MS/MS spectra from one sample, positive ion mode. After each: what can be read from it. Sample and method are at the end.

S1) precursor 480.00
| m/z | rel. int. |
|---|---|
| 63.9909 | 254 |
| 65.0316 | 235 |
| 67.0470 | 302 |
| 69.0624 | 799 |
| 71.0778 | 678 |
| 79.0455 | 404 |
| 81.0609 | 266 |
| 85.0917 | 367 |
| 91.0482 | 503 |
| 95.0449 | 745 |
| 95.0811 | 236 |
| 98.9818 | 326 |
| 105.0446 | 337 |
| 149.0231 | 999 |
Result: Fragments with one fitting formula: 149.0231 C8H5O3+, 105.0446 C6H5N2+. Commonly read as 149.0231 (phthalate), though other structures fit. Retention time: 1038 s.

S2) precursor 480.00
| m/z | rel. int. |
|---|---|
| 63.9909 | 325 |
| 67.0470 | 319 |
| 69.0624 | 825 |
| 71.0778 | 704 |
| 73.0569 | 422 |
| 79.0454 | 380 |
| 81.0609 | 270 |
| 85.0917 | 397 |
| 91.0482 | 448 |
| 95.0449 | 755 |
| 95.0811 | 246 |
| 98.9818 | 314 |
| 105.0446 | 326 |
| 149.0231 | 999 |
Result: Fragments with one fitting formula: 149.0231 C8H5O3+, 105.0446 C6H5N2+. Commonly read as 149.0231 (phthalate), though other structures fit. Retention time: 1039 s.

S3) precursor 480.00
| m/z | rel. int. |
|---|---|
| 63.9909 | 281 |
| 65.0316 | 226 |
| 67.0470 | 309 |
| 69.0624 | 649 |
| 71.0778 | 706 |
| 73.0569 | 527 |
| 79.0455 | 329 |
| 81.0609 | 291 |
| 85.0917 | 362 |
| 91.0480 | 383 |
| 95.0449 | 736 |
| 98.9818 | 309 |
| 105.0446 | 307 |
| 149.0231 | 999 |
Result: Fragments with one fitting formula: 149.0231 C8H5O3+, 105.0446 C6H5N2+. Commonly read as 149.0231 (phthalate), though other structures fit. Retention time: 1039 s.

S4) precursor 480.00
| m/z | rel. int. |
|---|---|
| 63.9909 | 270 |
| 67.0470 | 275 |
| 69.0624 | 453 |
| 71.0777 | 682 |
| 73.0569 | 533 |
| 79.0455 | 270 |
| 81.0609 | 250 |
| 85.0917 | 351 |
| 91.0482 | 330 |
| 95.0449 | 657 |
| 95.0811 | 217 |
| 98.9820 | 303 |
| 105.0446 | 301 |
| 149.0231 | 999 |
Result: Fragments with one fitting formula: 149.0231 C8H5O3+, 105.0446 C6H5N2+. Commonly read as 149.0231 (phthalate), though other structures fit. Retention time: 1040 s.

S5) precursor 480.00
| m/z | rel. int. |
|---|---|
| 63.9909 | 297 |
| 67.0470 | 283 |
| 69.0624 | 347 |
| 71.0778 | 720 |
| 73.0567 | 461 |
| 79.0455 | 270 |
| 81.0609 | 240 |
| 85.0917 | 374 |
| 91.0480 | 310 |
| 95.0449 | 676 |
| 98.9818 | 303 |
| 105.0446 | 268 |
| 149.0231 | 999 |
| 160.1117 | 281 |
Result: Fragments with one fitting formula: 149.0231 C8H5O3+, 105.0446 C6H5N2+. Commonly read as 149.0231 (phthalate), though other structures fit. Retention time: 1040 s.

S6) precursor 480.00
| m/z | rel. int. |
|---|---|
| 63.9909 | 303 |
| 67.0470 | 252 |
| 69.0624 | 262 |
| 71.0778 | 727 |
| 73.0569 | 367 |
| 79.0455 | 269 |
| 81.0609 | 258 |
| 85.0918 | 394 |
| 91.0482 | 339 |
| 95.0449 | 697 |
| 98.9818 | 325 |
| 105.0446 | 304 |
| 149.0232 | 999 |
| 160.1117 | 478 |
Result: Fragments with one fitting formula: 149.0232 C8H5O3+, 105.0446 C6H5N2+. Commonly read as 149.0232 (phthalate), though other structures fit. Retention time: 1041 s.

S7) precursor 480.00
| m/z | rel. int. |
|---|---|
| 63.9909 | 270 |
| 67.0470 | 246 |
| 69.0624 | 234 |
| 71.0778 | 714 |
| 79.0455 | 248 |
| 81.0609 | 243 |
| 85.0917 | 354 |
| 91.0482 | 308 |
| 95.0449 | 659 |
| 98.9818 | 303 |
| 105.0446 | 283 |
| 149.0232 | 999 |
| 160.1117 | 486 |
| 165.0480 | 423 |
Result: Fragments with one fitting formula: 149.0232 C8H5O3+, 105.0446 C6H5N2+. Commonly read as 149.0232 (phthalate), though other structures fit. Retention time: 1042 s.

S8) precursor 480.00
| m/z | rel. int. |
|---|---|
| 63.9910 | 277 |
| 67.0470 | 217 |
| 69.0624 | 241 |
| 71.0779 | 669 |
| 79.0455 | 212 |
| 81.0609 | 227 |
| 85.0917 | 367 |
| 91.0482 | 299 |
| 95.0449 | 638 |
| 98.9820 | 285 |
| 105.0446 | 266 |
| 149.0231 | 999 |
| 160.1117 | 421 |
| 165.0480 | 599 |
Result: Fragments with one fitting formula: 149.0231 C8H5O3+, 105.0446 C6H5N2+. Commonly read as 149.0231 (phthalate), though other structures fit. Retention time: 1042 s.

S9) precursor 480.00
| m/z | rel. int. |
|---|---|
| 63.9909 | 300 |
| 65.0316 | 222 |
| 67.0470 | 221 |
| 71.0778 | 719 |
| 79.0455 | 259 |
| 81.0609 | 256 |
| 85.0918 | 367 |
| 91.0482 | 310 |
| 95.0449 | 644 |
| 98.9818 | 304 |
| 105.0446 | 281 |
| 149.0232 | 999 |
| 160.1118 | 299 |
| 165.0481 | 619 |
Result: Fragments with one fitting formula: 160.1118 C11H14N+, 105.0446 C6H5N2+. Retention time: 1043 s.

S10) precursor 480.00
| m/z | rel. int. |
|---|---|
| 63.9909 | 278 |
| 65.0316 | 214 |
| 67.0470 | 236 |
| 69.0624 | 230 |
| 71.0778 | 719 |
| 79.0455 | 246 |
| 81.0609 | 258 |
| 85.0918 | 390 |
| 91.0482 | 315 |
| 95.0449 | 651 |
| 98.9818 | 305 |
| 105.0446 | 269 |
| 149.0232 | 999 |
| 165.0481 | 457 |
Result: Reads as metal adduct ion. This scan alone may not settle the call. Retention time: 1043 s.

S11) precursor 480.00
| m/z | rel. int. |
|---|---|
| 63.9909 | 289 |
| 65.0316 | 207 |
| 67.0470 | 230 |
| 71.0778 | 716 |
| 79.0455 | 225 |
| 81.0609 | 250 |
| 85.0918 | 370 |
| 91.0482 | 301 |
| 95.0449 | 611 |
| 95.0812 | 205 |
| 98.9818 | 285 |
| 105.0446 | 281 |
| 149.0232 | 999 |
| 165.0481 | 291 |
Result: Reads as metal adduct ion. This scan alone may not settle the call. Retention time: 1044 s.

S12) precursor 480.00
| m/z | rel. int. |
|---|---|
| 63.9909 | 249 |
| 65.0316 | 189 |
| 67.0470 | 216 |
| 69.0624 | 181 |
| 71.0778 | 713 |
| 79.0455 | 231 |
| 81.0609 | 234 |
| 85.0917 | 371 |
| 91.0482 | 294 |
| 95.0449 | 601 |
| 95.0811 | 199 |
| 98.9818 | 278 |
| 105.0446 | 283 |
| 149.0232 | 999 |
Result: Reads as metal adduct ion. This scan alone may not settle the call. Retention time: 1044 s.

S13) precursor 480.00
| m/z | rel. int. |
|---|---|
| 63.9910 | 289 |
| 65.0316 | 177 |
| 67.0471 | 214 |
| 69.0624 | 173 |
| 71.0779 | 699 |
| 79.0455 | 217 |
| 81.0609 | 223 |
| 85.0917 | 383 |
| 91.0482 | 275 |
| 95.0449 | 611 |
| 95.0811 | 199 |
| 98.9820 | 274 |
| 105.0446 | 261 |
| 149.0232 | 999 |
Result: Reads as metal adduct ion. This scan alone may not settle the call. Retention time: 1045 s.

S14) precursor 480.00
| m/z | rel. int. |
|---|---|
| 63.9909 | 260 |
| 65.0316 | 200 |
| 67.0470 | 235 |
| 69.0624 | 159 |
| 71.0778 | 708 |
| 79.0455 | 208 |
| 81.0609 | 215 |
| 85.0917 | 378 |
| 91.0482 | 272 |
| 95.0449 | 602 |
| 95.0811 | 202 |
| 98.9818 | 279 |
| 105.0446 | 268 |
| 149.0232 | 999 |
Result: Reads as metal adduct ion. This scan alone may not settle the call. Retention time: 1045 s.

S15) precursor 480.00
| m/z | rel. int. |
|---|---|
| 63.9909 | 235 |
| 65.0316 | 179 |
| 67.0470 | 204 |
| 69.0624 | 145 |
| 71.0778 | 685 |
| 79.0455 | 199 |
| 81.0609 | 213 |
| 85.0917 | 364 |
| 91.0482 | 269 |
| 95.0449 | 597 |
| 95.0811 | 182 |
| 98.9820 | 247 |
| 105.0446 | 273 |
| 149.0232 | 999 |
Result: Reads as metal adduct ion. This scan alone may not settle the call. Retention time: 1046 s.

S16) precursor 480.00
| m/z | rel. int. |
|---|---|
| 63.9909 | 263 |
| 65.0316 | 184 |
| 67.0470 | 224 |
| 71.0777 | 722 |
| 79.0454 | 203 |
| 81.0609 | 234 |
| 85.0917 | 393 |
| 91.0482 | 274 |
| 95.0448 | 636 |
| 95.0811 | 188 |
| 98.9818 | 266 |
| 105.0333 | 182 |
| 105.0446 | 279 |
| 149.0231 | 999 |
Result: Reads as metal adduct ion. This scan alone may not settle the call. Retention time: 1046 s.

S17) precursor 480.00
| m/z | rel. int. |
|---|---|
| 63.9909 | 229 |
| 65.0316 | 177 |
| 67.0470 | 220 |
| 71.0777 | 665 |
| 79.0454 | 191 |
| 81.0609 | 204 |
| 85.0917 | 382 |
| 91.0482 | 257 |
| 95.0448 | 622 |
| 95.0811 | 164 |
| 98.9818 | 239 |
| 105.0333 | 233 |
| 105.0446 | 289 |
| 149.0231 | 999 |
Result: Reads as metal adduct ion. This scan alone may not settle the call. Retention time: 1047 s.

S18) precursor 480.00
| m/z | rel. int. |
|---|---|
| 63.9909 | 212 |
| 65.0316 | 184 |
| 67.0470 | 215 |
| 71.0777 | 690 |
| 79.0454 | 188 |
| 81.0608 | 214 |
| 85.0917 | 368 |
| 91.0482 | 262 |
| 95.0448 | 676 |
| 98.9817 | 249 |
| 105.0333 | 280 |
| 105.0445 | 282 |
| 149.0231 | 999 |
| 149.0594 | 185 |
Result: Reads as metal adduct ion. This scan alone may not settle the call. Retention time: 1047 s.

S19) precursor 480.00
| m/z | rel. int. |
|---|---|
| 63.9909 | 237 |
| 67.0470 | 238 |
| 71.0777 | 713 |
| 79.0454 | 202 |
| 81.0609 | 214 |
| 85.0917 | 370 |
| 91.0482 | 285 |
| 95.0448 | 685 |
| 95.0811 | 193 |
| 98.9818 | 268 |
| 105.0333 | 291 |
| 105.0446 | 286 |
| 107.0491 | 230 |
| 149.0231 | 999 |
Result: Reads as metal adduct ion. This scan alone may not settle the call. Retention time: 1048 s.

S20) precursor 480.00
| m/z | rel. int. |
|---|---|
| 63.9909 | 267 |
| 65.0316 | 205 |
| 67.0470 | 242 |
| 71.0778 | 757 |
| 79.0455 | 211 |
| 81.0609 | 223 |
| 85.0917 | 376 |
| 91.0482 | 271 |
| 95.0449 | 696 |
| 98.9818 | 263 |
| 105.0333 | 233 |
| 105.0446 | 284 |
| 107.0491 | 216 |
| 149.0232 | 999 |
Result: Reads as metal adduct ion. This scan alone may not settle the call. Retention time: 1049 s.

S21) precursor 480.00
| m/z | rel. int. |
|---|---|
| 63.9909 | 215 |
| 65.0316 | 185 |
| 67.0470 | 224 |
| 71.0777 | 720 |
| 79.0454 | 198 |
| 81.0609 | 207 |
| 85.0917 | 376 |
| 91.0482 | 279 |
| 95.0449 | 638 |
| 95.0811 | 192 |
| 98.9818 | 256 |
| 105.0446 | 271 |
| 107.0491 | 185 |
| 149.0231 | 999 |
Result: Reads as metal adduct ion. This scan alone may not settle the call. Retention time: 1049 s.

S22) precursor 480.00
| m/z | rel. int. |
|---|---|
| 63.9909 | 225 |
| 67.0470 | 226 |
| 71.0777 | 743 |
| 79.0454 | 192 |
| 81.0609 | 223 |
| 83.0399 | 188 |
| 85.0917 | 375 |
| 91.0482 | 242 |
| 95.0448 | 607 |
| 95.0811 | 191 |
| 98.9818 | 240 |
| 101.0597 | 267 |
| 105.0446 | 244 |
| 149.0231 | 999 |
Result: Reads as metal adduct ion. This scan alone may not settle the call. Retention time: 1050 s.

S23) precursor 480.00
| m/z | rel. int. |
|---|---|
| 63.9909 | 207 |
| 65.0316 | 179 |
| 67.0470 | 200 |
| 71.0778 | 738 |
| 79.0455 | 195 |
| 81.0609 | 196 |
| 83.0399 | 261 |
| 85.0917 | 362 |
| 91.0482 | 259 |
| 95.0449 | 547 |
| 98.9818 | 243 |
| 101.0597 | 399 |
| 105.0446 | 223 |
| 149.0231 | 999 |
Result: Reads as metal adduct ion. This scan alone may not settle the call. Retention time: 1050 s.

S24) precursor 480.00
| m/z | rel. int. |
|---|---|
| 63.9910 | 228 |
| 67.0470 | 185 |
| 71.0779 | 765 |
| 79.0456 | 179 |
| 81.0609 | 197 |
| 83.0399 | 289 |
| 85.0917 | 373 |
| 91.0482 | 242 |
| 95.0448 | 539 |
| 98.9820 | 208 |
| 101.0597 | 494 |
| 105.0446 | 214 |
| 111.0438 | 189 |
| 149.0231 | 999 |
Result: Reads as metal adduct ion. This scan alone may not settle the call. Retention time: 1051 s.

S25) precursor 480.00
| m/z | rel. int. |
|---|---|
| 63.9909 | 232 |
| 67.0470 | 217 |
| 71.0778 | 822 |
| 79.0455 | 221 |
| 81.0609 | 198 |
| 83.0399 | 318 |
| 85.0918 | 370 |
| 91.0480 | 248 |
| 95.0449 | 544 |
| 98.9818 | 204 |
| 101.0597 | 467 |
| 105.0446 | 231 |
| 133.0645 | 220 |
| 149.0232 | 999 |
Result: Reads as metal adduct ion. This scan alone may not settle the call. Retention time: 1051 s.

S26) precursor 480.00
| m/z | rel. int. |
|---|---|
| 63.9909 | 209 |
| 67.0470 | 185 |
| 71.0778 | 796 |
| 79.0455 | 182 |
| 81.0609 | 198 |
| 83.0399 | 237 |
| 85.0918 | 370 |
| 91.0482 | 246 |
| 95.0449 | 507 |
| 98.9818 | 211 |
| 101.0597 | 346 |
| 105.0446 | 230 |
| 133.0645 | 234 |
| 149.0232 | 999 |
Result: Reads as metal adduct ion. This scan alone may not settle the call. Retention time: 1052 s.

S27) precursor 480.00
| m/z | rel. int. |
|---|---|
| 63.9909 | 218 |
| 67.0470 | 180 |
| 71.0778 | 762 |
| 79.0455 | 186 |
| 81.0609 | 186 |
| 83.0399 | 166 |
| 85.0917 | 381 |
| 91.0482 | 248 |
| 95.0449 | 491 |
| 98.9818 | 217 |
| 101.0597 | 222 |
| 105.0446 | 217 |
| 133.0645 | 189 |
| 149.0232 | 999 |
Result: Reads as metal adduct ion. This scan alone may not settle the call. Retention time: 1052 s.

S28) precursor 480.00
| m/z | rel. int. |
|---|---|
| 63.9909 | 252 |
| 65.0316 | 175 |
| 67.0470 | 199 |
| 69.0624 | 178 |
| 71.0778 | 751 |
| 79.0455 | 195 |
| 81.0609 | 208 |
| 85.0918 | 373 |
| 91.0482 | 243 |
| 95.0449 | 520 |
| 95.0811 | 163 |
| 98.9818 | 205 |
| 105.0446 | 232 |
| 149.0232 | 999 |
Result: Reads as metal adduct ion. This scan alone may not settle the call. Retention time: 1053 s.

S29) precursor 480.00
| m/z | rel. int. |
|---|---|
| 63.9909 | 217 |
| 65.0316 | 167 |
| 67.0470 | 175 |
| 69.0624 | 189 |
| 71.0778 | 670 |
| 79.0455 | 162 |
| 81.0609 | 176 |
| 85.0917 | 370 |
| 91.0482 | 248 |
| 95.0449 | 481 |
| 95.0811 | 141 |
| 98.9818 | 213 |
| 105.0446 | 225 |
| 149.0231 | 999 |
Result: Reads as metal adduct ion. This scan alone may not settle the call. Retention time: 1053 s.

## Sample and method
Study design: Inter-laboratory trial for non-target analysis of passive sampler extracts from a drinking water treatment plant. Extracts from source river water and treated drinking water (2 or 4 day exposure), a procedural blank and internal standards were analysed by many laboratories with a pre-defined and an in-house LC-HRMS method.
Run details: method: in-house method, reversed-phase LC-HRMS; run type: blank
Tags: Network
